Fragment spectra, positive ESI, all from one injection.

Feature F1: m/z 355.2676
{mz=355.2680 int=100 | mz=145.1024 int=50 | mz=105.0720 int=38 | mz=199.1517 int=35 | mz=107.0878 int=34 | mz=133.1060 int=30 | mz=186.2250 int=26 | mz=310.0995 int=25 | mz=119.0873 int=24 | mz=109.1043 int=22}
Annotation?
Tentative composition C24H35O2+. Possibly formed in the source. Observed at 5.9 min.
Annotated peaks: 355.2680 C24H35O2+ (precursor); 145.1024 C11H13+; 119.0873 C9H11+; 107.0878 C8H11+; 105.0720 C8H9+

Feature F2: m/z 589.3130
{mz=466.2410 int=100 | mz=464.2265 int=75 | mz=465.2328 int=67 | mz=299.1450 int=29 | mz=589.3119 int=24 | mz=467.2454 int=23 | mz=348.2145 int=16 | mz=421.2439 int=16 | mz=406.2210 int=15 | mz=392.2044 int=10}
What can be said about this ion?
C33H41N4O6+; most likely C33H40N4O6 as [M+H]+. No structure assigned. Observed at 4.8 min.
Annotated peaks: 589.3119 C33H41N4O6+ (precursor); 465.2328 C28H33O6+; 464.2265 C31H30NO3+; 348.2145 C15H30N3O6+; 299.1450 C22H19O+
Possible structures for C33H40N4O6 [M+H]+ (probability): CC=C1C(=CC2=NC(=Cc3[nH]c(CC4NC(=O)C(CC)=C4C)c(C)c3CCC(=O)O)C(CCC(=O)O)=C2C)NC(=O)C1C (in silico) (0.13); something else (0.87)

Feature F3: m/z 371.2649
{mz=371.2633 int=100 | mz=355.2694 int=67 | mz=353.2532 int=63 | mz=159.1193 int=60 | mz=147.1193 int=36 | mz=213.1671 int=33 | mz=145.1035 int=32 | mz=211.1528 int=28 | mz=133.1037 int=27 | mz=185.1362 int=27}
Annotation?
Tentative composition C24H35O3+. Observed at 5.3 min.
Annotated peaks: 371.2633 C24H35O3+ (precursor); 353.2532 C24H33O2+ (loss of H2O); 213.1671 C16H21+; 159.1193 C12H15+; 147.1193 C11H15+; 145.1035 C11H13+; 133.1037 C10H13+

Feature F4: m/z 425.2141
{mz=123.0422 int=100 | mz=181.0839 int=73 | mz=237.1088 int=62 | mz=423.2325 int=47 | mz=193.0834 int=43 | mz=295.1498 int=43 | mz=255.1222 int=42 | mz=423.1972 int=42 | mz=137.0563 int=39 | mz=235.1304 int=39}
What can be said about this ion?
Tentative composition C20H34NaO8+. This scan alone may not settle the call. Observed at 12.0 min.
Annotated peaks: 295.1498 C14H24NaO5+; 237.1088 C11H18NaO4+; 235.1304 C12H20NaO3+; 193.0834 C9H14NaO3+; 181.0839 C8H14NaO3+; 137.0563 C6H10NaO2+; 123.0422 C5H8NaO2+

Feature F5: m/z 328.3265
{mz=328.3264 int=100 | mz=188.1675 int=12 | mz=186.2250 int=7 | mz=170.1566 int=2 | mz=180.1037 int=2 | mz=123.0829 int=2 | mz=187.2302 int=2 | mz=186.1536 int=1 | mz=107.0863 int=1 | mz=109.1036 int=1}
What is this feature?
Tentative composition C20H42NO2+. This scan alone may not settle the call. Observed at 5.5 min.
Annotated peaks: 328.3264 C20H42NO2+ (precursor); 188.1675 C10H22NO2+; 170.1566 C10H20NO+; 123.0829 C8H11O+; 109.1036 C8H13+; 107.0863 C8H11+
Possible structures for C20H41NO2 [M]+ (probability): 8-[decyl(dimethyl)azaniumyl]octanoate, CCCCCCCCCC[N+](C)(C)CCCCCCCC(=O)[O-] (0.13); something else (0.87)

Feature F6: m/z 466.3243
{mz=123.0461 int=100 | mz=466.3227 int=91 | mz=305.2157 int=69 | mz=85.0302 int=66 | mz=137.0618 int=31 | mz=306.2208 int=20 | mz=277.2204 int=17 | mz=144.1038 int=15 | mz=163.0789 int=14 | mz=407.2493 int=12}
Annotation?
Tentative composition C26H44NO6+. This scan alone may not settle the call. Observed at 5.2 min.
Annotated peaks: 466.3227 C26H44NO6+ (precursor); 407.2493 C23H35O6+ (loss of C3H9N); 305.2157 C19H29O3+; 277.2204 C18H29O2+; 144.1038 C7H14NO2+; 137.0618 C8H9O2+; 123.0461 C7H7O2+; 85.0302 C4H5O2+

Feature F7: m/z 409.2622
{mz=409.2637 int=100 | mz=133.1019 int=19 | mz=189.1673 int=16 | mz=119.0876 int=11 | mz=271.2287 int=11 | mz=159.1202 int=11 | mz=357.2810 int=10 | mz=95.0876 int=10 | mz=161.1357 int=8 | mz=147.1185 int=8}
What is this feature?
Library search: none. No formula scored well. Small ions: 95.0876 C7H11+. Observed at 5.6 min.

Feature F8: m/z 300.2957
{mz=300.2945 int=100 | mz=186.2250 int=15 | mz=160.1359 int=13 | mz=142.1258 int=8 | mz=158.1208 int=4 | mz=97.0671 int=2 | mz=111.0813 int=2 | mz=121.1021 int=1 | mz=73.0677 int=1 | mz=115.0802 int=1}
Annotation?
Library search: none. No formula scored well. Small ions: 97.0671 C6H9O+. Observed at 5.2 min.

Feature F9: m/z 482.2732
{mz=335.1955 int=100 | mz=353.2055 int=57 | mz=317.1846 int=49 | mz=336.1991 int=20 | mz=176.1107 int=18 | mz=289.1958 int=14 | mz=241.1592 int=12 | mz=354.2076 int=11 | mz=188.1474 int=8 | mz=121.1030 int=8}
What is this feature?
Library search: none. No formula scored well. Small ions: 121.1030 C9H13+. Observed at 5.3 min.

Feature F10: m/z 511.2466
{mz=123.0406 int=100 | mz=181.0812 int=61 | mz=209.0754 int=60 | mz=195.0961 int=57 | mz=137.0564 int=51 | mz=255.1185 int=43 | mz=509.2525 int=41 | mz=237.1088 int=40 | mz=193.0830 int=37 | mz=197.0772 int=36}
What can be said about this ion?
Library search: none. Candidate ion formulas, none certain: C28H35N2O7+ 0.11. Observed at 10.8 min.

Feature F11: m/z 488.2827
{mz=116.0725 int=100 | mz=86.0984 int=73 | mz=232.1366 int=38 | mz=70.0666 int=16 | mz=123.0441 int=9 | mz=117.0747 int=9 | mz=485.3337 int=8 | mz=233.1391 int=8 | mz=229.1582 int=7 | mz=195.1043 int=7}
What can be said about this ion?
C26H38N3O6+; most likely C26H37N3O6 as [M+H]+. No structure assigned. Class: Carboxylic acids and derivatives. Observed at 5.6 min.
Annotated peaks: 232.1366 C14H18NO2+; 195.1043 C11H15O3+; 123.0441 C7H7O2+; 116.0725 C5H10NO2+; 86.0984 C5H12N+; 70.0666 C4H8N+

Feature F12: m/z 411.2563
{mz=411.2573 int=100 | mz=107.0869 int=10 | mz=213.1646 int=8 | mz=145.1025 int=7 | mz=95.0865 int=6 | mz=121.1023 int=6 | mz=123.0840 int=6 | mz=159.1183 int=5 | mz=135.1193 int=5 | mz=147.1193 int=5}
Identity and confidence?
Tentative composition C24H36NaO4+. This scan alone may not settle the call. Observed at 5.9 min.
Annotated peaks: 411.2573 C24H36NaO4+ (precursor); 159.1183 C12H15+; 147.1193 C11H15+; 145.1025 C11H13+; 135.1193 C10H15+; 121.1023 C9H13+; 107.0869 C8H11+; 95.0865 C7H11+

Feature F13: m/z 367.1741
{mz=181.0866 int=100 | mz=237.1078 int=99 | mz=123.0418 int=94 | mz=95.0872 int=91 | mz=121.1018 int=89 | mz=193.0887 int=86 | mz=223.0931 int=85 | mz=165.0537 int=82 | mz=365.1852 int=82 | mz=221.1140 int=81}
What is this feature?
Tentative composition C17H28NaO7+. The call may need more than this one scan. Observed at 8.1 min.
Annotated peaks: 223.0931 C10H16NaO4+; 221.1140 C11H18NaO3+; 193.0887 C11H13O3+; 181.0866 C10H13O3+; 123.0418 C5H8NaO2+; 121.1018 C9H13+; 95.0872 C7H11+

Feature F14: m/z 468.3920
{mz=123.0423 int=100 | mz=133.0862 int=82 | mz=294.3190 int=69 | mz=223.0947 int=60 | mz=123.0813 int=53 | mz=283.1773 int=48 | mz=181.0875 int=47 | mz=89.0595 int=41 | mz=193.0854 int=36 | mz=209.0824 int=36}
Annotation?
Tentative composition C24H54NO7+. This scan alone may not settle the call. Observed at 7.4 min.

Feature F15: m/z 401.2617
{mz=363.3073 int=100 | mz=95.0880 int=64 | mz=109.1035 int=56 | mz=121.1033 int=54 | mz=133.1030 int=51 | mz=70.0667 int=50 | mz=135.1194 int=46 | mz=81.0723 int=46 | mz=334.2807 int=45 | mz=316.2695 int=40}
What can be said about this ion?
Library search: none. No formula scored well. Small ions: 135.1194 C10H15+, 121.1033 C9H13+, 109.1035 C8H13+, 70.0667 C4H8N+. Commonly read as 70.0667 (proline immonium), though other structures fit. Observed at 4.9 min.

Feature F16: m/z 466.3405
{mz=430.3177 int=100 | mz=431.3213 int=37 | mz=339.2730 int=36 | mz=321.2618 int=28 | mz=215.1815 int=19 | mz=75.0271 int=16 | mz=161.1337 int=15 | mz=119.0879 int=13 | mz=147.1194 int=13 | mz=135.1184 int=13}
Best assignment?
[M+H]+ of C27H47NO3S; best candidate, uncertain: CSCCNC(=O)CCC(C)C1CCC2C3CCC4CC(O)CCC4(C)C3CC(O)C12C. Observed at 6.3 min.
Annotated peaks: 430.3177 C27H44NOS+ (loss of 2 H2O); 161.1337 C12H17+; 135.1184 C10H15+; 75.0271 C3H7S+
Possible structures for C27H47NO3S [M+H]+ (probability): CSCCNC(=O)CCC(C)C1CCC2C3CCC4CC(O)CCC4(C)C3CC(O)C12C (0.55); CSCCNC(=O)CCC(C)C1CCC2C3C(O)CC4CC(O)CCC4(C)C3CCC12C (0.06); something else (0.39)

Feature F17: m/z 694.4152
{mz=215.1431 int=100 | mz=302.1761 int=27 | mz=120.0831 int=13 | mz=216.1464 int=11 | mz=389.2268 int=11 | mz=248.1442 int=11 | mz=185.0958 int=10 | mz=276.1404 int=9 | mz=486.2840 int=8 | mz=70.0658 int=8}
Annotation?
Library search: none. No formula scored well. Small ions: 70.0658 C4H8N+. Observed at 4.9 min.

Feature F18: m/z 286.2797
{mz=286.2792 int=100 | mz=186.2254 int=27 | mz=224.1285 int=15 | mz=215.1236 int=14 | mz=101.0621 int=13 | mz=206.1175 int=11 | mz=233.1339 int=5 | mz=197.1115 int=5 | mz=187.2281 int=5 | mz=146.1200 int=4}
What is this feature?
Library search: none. No formula scored well. Small ions: 146.1200 C7H16NO2+. Observed at 5.0 min.

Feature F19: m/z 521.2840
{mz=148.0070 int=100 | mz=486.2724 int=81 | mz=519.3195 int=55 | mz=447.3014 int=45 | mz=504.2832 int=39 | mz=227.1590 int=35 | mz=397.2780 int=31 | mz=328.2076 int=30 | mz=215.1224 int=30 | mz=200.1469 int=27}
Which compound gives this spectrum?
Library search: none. No formula scored well. Observed at 5.1 min.

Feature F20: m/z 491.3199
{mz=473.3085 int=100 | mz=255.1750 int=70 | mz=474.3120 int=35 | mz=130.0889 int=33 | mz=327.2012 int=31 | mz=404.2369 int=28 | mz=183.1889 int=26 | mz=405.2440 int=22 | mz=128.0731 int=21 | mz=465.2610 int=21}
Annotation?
Tentative composition C27H43N2O6+. This scan alone may not settle the call. Observed at 5.0 min.
Annotated peaks: 473.3085 C27H41N2O5+ (loss of H2O); 255.1750 C18H23O+; 128.0731 C6H10NO2+

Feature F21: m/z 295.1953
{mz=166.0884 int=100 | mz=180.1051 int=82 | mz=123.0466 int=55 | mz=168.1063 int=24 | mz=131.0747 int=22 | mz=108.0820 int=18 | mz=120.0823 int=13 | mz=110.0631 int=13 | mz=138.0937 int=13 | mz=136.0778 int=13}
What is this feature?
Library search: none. No formula scored well. Small ions: 108.0820 C7H10N+. Observed at 5.5 min.

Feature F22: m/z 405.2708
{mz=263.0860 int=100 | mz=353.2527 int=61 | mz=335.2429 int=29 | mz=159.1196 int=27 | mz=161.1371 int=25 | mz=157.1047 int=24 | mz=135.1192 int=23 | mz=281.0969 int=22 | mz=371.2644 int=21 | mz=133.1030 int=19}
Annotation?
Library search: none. No formula scored well. Small ions: 135.1192 C10H15+. Observed at 5.3 min.

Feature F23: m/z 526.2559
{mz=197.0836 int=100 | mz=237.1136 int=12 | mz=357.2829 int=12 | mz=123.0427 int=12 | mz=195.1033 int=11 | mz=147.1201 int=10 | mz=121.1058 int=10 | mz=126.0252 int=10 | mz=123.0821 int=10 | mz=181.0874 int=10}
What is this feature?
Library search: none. No formula scored well. Observed at 5.6 min.

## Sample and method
Species: Mus musculus
Mass spectrometer: maXis
Preparation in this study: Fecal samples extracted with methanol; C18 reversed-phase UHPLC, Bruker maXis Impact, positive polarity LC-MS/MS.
Sample metadata: extract: methanol; material: feces; method: C18 RP-UHPLC, positive mode, maXis Impact
Project: SEED Mouse Fecal
